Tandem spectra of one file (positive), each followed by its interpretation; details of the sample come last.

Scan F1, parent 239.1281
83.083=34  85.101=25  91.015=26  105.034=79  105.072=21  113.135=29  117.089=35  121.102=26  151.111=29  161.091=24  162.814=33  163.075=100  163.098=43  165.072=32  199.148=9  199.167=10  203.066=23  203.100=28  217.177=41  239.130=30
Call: Peaks explained: 163.075 C10H11O2+, 151.111 C10H15O+, 105.034 C7H5O+. Ion formula probably C13H19O4+. Much of the strong signal is not assigned to this ion. tR 7.3 min.

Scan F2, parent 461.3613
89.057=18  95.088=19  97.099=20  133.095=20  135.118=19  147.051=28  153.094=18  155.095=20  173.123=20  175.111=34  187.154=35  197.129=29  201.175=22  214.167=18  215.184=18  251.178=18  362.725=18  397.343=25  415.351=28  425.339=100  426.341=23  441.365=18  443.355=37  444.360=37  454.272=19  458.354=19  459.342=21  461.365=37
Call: Ion formula probably C29H49O4+. This scan alone may not settle the call. Much of the strong signal is not assigned to this ion. tR 7.3 min.

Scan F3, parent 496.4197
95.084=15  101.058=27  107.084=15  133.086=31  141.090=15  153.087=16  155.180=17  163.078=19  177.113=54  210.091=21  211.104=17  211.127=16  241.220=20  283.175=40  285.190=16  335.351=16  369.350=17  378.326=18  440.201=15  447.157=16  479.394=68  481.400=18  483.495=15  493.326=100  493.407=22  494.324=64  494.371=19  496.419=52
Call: Ion formula probably C26H58NO7+. This scan alone may not settle the call. tR 7.3 min.

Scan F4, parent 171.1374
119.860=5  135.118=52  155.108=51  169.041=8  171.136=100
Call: Ion formula probably C10H19O2+. This scan alone may not settle the call. tR 7.5 min.

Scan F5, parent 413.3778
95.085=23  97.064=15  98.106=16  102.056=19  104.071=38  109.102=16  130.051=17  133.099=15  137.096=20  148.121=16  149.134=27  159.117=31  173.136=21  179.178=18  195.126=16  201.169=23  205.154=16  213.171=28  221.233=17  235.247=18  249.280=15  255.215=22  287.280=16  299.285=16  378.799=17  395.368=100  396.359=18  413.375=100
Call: Main product ions: 395.368 C29H47+, 159.117 C12H15+, 95.085 C7H11+. Composition C29H49O+; not identified further. Much of the strong signal is not assigned to this ion. tR 7.5 min.

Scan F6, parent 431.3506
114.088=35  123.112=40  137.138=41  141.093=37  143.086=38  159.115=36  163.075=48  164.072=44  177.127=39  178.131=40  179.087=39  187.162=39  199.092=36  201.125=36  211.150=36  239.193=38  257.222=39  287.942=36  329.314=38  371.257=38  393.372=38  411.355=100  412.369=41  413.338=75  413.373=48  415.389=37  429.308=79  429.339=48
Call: Ion formula probably C28H47O3+. This scan alone may not settle the call. Much of the strong signal is not assigned to this ion. tR 7.6 min.

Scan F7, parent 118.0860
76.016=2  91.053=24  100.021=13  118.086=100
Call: Ion formula probably C5H12NO2+. This scan alone may not settle the call. tR 7.6 min.

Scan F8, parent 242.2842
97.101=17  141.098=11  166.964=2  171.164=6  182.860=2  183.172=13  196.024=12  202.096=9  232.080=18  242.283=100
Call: Ion formula probably C16H36N+. tR 7.6 min.

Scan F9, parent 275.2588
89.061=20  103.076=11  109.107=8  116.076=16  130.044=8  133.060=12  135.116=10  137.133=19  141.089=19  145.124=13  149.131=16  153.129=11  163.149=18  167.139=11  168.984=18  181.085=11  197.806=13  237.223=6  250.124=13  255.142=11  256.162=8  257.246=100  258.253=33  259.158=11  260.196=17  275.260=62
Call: Fragments: 257.246 C16H33O2+, 137.133 C10H17+, 103.076 C5H11O2+. Ion formula probably C16H35O3+. tR 7.7 min.

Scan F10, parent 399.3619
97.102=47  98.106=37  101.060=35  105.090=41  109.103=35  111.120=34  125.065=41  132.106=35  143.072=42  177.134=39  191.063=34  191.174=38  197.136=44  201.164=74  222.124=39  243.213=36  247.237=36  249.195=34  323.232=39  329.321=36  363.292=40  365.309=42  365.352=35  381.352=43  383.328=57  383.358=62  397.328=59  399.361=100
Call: Ion formula probably C28H47O+. Much of the strong signal is not assigned to this ion. tR 7.8 min.

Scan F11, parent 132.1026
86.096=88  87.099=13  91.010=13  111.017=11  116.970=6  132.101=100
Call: Tentatively Leucine, CC(C)CC(N)C(=O)O or a related isomer (C6H13NO2, [M+H]+). This scan alone may not settle the call. (p = 0.67). tR 7.8 min.
Ranked candidates for C6H13NO2 [M+H]+: Leucine, CC(C)CC(N)C(=O)O, p=0.67 | Isoleucine, CCC(C)C(N)C(=O)O, p=0.04 | none of these, p=0.29

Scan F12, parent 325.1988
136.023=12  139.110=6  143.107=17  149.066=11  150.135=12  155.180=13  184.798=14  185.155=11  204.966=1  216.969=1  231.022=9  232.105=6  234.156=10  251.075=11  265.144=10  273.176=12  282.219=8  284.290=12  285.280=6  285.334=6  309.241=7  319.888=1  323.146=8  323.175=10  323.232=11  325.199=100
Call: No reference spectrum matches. Formula: undetermined. Small ions: 155.180 C11H23+, 143.107 C8H15O2+. tR 7.9 min.

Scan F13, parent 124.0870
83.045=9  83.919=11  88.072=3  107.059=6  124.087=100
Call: Ion C6H10N3+, likely [M+H]+ of C6H9N3; structure open. tR 7.9 min.

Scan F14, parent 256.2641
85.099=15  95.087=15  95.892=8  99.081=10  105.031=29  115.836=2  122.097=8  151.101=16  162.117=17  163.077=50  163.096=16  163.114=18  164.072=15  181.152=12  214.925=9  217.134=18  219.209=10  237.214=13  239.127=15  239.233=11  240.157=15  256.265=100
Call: Ion formula probably C16H34NO+. Much of the strong signal is not assigned to this ion. tR 7.9 min.

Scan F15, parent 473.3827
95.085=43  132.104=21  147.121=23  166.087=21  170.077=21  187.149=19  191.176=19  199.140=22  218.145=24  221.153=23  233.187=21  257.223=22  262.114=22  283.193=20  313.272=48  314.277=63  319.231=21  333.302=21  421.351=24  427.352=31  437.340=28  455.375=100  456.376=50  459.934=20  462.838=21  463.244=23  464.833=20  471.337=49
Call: Composition C27H53O6+; not identified further. This scan alone may not settle the call. Much of the strong signal is not assigned to this ion. tR 8.0 min.

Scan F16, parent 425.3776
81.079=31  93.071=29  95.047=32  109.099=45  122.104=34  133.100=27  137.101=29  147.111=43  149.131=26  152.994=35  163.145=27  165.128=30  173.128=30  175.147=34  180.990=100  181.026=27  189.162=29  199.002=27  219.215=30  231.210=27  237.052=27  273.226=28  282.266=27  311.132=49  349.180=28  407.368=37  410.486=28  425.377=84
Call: Ion formula probably C30H49O+. Much of the strong signal is not assigned to this ion. tR 8.0 min.

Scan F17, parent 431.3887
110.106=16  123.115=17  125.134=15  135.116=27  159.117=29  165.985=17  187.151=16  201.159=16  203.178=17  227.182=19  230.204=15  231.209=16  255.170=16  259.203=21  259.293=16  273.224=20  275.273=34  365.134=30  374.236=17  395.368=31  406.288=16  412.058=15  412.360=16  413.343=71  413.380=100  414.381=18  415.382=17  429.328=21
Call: Composition C29H51O2+; not identified further. Much of the strong signal is not assigned to this ion. tR 8.0 min.

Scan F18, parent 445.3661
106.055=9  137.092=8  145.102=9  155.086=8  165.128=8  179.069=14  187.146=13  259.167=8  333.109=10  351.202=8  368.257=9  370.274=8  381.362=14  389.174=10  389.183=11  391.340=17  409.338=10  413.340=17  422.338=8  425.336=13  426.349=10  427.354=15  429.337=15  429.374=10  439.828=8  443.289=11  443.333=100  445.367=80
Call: Ion formula probably C29H49O3+. This scan alone may not settle the call. tR 8.1 min.

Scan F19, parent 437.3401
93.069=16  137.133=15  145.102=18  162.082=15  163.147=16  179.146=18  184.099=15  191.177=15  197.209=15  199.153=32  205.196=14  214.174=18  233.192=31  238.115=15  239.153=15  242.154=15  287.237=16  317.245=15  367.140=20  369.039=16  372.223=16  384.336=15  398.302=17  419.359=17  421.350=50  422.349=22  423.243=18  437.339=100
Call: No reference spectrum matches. Formula: undetermined. Small ions: 137.133 C10H17+, 93.069 C7H9+. tR 8.2 min.

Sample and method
Sample origin: Homo sapiens
Instrument: maXis
Preparation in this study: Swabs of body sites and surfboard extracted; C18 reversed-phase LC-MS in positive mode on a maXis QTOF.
Material: surfboard surface swab
Method: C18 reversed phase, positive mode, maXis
Dataset: Surferbiome Ireland
